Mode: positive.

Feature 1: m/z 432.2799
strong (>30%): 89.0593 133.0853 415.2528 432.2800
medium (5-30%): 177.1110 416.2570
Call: Likely Nonaethylene glycol, OCCOCCOCCOCCOCCOCCOCCOCCOCCO (C18H38O10, [M+NH4]+). Likely class: Organooxygen compounds. Retention time: 157 s.
Ranked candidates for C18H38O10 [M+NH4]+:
  0.87 Nonaethylene glycol, OCCOCCOCCOCCOCCOCCOCCOCCOCCO
  0.13 something else
Peaks:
  432.2800 C18H42NO10+ (precursor)
  415.2528 C18H39O10+ (NH3 lost)
  89.0593 C4H9O2+ (piece *CCOCCO)

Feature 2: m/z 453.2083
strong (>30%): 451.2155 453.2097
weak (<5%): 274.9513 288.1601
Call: Tentative composition C18H38KO10+. Another ion of the same compound would help confirm this. Retention time: 156 s.

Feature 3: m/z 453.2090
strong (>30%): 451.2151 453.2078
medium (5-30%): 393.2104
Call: Ion formula C18H38KO10+; adduct and structure open. Another ion of the same compound would help confirm this. Retention time: 157 s.

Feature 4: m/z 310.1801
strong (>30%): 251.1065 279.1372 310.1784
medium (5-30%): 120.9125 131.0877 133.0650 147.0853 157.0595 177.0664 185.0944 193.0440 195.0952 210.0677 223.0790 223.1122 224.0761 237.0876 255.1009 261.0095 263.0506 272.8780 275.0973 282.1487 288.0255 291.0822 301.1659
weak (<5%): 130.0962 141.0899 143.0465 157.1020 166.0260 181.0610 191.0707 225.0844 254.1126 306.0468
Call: Ion formula C20H24NO2+; adduct and structure open. Retention time: 165 s.

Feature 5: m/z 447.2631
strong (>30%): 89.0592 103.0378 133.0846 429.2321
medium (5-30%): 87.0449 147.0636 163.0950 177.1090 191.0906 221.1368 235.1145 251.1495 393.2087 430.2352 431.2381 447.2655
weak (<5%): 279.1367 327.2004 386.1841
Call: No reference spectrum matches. Formula: undetermined. Low-mass fragments fit 103.0378 C4H7O3+, 89.0592 C4H9O2+, 87.0449 C4H7O2+. Commonly read as 89.0592 (polyethylene glycol unit), though other structures fit. Retention time: 158 s.

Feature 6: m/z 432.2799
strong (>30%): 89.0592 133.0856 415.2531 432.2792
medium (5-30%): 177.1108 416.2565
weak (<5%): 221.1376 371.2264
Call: Likely Nonaethylene glycol, OCCOCCOCCOCCOCCOCCOCCOCCOCCO (C18H38O10, [M+NH4]+). Likely class: Organooxygen compounds. Retention time: 156 s.
Ranked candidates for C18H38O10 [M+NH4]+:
  0.87 Nonaethylene glycol, OCCOCCOCCOCCOCCOCCOCCOCCOCCO
  0.13 something else
Peaks:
  432.2792 C18H42NO10+ (precursor)
  415.2531 C18H39O10+ (NH3 lost)
  371.2264 C16H35O9+ (piece *OCCOCCOCCOCCOCCOCCOCCOCCO)
  89.0592 C4H9O2+ (piece *CCOCCO)

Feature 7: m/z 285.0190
strong (>30%): 156.0103 285.0172
medium (5-30%): 92.0496 108.0439 157.0135
Call: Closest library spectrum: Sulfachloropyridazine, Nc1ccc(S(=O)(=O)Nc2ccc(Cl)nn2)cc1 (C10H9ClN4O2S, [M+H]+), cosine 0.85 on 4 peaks; too weak to name it. Formula: undetermined. Low-mass fragments fit 92.0496 C6H6N+. Retention time: 167 s.

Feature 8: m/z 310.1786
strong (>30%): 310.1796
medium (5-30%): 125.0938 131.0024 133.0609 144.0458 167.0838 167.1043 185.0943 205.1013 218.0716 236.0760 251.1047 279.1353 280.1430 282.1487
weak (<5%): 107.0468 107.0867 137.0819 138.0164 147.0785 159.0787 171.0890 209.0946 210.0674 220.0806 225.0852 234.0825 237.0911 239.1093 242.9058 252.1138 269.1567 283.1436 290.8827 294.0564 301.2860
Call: Ion formula C20H24NO2+; adduct and structure open. This scan alone may not settle the call. Retention time: 165 s.

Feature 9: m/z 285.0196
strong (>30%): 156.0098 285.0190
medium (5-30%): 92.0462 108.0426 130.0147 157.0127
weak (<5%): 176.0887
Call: Likely Sulfachloropyridazine, Nc1ccc(S(=O)(=O)Nc2ccc(Cl)nn2)cc1 (C10H9ClN4O2S, [M+H]+). Likely class: Benzene and substituted derivatives. Retention time: 165 s.
Ranked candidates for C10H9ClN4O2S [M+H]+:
  0.89 Sulfachloropyridazine, Nc1ccc(S(=O)(=O)Nc2ccc(Cl)nn2)cc1
  0.04 Sulfaclozine, Nc1ccc(S(=O)(=O)Nc2cncc(Cl)n2)cc1
  0.07 something else
Peaks:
  285.0190 C10H10ClN4O2S+ (precursor)
  156.0098 C4H4N4OS+•
  108.0426 C4H4N4+•

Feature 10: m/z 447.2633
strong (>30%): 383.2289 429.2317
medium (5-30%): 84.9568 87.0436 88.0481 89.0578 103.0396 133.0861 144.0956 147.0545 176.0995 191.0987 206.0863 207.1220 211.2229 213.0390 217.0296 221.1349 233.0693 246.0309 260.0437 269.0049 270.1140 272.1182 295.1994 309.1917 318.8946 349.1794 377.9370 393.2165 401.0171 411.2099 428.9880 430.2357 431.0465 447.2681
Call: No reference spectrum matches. Formula: undetermined. Low-mass fragments fit 103.0396 C4H7O3+, 87.0436 C4H7O2+. Retention time: 159 s.

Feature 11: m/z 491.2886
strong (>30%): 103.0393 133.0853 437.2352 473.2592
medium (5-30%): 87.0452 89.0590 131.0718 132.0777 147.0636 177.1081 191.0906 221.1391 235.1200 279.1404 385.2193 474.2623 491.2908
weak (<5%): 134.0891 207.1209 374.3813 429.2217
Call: Tentative composition C28H44O5P+. This spectrum alone may not be enough to confirm it. Retention time: 164 s.

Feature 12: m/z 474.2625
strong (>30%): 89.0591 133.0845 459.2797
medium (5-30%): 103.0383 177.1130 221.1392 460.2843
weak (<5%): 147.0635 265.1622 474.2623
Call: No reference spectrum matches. Formula: undetermined. Low-mass fragments fit 103.0383 C4H7O3+, 89.0591 C4H9O2+. Commonly read as 89.0591 (polyethylene glycol unit), though other structures fit. Retention time: 164 s.

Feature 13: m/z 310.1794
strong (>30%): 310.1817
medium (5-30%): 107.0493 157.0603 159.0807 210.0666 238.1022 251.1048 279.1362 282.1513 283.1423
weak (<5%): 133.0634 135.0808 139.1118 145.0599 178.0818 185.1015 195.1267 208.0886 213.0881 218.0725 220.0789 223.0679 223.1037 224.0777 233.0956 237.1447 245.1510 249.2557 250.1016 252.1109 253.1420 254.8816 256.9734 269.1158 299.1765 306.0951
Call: Ion formula C20H24NO2+; adduct and structure open. Retention time: 166 s.

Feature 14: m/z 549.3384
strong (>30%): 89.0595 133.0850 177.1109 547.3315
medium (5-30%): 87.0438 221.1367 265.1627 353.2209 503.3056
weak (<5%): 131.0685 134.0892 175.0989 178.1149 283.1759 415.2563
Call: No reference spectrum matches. Formula: undetermined. Low-mass fragments fit 89.0595 C4H9O2+, 87.0438 C4H7O2+. Commonly read as 89.0595 (polyethylene glycol unit), though other structures fit. Retention time: 174 s.

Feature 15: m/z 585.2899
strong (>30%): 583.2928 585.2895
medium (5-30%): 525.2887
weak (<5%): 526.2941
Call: Tentative composition C24H50KO13+. This scan alone may not settle the call. Much of the strong signal is not assigned to this ion. Retention time: 174 s.

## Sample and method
Sample origin: Homo sapiens
Instrument: maXis
Study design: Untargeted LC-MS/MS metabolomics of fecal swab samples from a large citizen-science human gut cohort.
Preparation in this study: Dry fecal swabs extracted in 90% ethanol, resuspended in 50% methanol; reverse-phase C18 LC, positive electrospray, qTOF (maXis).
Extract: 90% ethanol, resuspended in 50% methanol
Material: feces
Clinical group: unhealthy (not otherwise specified)
Title: AmericanGut3K dataset
